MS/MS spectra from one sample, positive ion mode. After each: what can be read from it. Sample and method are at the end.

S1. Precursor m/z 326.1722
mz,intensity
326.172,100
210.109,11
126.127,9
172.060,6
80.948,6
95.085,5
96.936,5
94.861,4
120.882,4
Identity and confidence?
Ion formula probably C15H29KNO4+. This ion alone may not settle the call. Retention 9.2 min.

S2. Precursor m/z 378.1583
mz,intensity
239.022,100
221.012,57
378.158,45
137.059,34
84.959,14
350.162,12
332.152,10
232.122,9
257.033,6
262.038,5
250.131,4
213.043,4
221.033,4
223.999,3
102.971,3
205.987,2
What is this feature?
Mass differences fit CO to 350.162, CH2O2 to 332.152. Retention 9.5 min.

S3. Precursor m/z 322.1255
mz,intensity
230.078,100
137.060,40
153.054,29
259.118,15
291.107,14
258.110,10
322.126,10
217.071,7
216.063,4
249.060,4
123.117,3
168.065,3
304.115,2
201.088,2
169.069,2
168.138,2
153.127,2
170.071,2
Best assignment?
Mass differences fit CH2O2 + H2O to 258.110. Candidate ion formulas, none certain: C14H21NNaO6+ (score 0.31, explains 92%). Retention 9.6 min.

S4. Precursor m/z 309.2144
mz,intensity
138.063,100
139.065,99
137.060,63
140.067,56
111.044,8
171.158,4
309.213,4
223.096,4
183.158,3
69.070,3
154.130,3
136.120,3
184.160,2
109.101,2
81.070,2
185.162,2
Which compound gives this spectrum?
No confident match or formula. Retention 9.6 min.

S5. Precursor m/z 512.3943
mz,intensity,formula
200.201,100,C12H26NO+
512.394,67,precursor
218.211,13,C12H28NO2+
88.076,7,C4H10NO+
221.117,6,C13H17O3+
193.122,6,C12H17O2+
102.091,4,C5H12NO+
267.195,4,C16H27O3+
239.127,4,
339.217,3,
57.070,3,
83.086,3,
70.065,2,
179.106,2,
101.023,2,
Annotation?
Likely formula C29H53NO6 ([M+H]+, ion C29H54NO6+). Retention 10.0 min.

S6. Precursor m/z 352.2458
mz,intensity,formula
81.018,100,CH5O4+
194.115,62,C9H17NNaO2+
216.133,25,
94.026,20,C3H5NNaO+
159.042,15,
180.099,12,C8H15NNaO2+
210.111,11,C9H17NNaO3+
150.089,10,C7H13NNaO+
165.113,8,C7H17O4+
113.008,6,
352.246,6,precursor
236.126,6,C11H19NNaO3+
122.058,5,C5H9NNaO+
136.074,5,C6H11NNaO+
108.042,5,C4H7NNaO+
137.060,4,
186.076,3,
350.229,3,
Best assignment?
Likely formula C18H35NO4 ([M+Na]+, ion C18H35NNaO4+). Retention 10.0 min.
Possible structures for C18H35NO4 [M+Na]+ (probability): 0.19 CCCCCCCCC1OOC(CCCCCCCC(N)=O)O1 (in silico) | 0.81 other

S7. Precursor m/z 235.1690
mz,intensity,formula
235.169,100,precursor
179.106,23,C11H15O2+ (loss of C4H8)
57.070,20,C4H9+
123.044,1,C7H7O2+
81.070,1,C6H9+
179.070,1,
95.085,1,C7H11+
219.138,1,
133.101,1,
121.101,1,
Best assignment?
Tentatively 3,5-Ditert-butyl-4-hydroxybenzaldehyde, CC(C)(C)c1cc(C=O)cc(C(C)(C)C)c1O (C15H22O2, [M+H]+). Retention 10.6 min.
Possible structures for C15H22O2 [M+H]+ (probability): 0.68 3,5-Ditert-butyl-4-hydroxybenzaldehyde, CC(C)(C)c1cc(C=O)cc(C(C)(C)C)c1O | 0.06 3,5-Di-tert-butylsalicylaldehyde, CC(C)(C)c1cc(C=O)c(O)c(C(C)(C)C)c1 | 0.26 other

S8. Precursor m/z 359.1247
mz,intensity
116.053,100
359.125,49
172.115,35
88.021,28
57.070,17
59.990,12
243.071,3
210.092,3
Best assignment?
Candidate ion formulas, none certain: C19H23N2OS2+ (score 0.12, explains 88%). Retention 11.3 min.

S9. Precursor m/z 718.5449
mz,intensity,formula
510.487,100,C32H64NO3+
284.294,28,C18H38NO+
266.284,25,C18H36N+
528.497,24,C32H66NO4+
60.045,12,C2H6NO+
244.227,12,C14H30NO2+
59.049,8,C3H7O+
492.476,8,C32H62NO2+
95.085,7,C7H11+
81.070,6,C6H9+
69.070,5,C5H9+
83.085,5,C6H11+
97.101,4,C7H13+
67.054,4,
109.101,4,
254.284,4,
111.117,2,
70.065,2,
Which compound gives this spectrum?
Likely formula C39H75NO10 ([M+H]+, ion C39H76NO10+). Retention 11.3 min.
Possible structures for C39H75NO10 [M+H]+ (probability): 0.16 CCCCCCCCCCCCCCCC(O)C(COC1OC(C(=O)OC)C(O)C(O)C1O)NC(=O)C(O)CCCCCCCCCCCC | 0.84 other

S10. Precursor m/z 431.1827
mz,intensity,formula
431.182,100,precursor
57.070,28,C4H9+
243.072,11,
210.092,6,C9H17NNaOS+
156.138,5,C9H18NO+
367.238,4,C18H36N2NaO2S+ (loss of S2)
108.078,4,C5H11NNa+
244.079,4,C9H19NNaOS2+
100.075,4,C5H10NO+
150.125,2,C8H17NNa+
90.976,1,
95.034,1,
158.964,1,
226.952,1,
211.101,1,
172.115,1,
137.081,1,
97.033,1,
What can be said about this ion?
Ion formula probably C18H36N2NaO2S3+. Retention 11.9 min.
Possible structures for C18H36N2O2S3 [M+Na]+ (probability): 0.31 S-(dibutylcarbamoyldisulfanyl) N,N-dibutylcarbamothioate, CCCCN(CCCC)C(=O)SSSC(=O)N(CCCC)CCCC | 0.05 CC(C)CN(CC(C)C)C(=O)SSSC(=O)N(CC(C)C)CC(C)C (in silico) | 0.64 other

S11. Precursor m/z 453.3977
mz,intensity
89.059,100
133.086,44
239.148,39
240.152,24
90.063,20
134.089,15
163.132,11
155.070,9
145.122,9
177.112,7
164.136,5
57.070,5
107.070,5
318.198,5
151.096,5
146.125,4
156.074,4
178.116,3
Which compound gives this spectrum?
Likely formula C24H50O6 ([M+NH4]+, ion C24H54NO6+). What was isolated is the M+1 isotope of that ion. Retention 12.0 min.

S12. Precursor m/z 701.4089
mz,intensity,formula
701.407,100,precursor
59.049,35,C3H7O+
117.091,10,
89.060,7,
57.034,6,C3H5O+
87.044,6,
175.133,4,
115.075,3,
85.101,3,C6H13+
71.086,2,C5H11+
57.070,2,C4H9+
133.086,2,
99.080,2,C6H11O+
97.028,1,
157.123,1,
455.129,1,
59.084,1,
58.037,1,
Which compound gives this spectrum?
Tentatively Tris(2,4-di-tert-butylphenyl)phosphate, CC(C)(C)c1ccc(OP(=O)(Oc2ccc(C(C)(C)C)cc2C(C)(C)C)Oc2ccc(C(C)(C)C)cc2C(C)(C)C)c(C(C)(C)C)c1 (C42H63O4P, [M+K]+). This ion alone may not settle the call. Retention 12.9 min.

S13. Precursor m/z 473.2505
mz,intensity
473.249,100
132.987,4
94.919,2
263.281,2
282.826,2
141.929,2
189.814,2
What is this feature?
The ion is C22H42KO8+. This ion alone may not settle the call. Retention 13.3 min.

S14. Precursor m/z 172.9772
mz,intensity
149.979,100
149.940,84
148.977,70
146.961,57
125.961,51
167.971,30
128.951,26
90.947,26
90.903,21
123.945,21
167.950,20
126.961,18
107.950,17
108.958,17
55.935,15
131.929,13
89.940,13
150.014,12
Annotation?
Likely inorganic or metal-containing ion. Retention 15.4 min.

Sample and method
Run type: pooled QC
Method: laboratory 16
Project: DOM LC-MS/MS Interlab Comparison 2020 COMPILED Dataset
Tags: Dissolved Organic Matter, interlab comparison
